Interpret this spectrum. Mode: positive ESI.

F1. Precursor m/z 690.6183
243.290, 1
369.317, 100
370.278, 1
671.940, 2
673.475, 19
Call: Best ion formula, uncertain: C47H80NO2+. A better scan would help confirm this. Retention 27.8 min.

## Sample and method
Organism: Homo sapiens
MS platform: LTQ Velos ETD
Study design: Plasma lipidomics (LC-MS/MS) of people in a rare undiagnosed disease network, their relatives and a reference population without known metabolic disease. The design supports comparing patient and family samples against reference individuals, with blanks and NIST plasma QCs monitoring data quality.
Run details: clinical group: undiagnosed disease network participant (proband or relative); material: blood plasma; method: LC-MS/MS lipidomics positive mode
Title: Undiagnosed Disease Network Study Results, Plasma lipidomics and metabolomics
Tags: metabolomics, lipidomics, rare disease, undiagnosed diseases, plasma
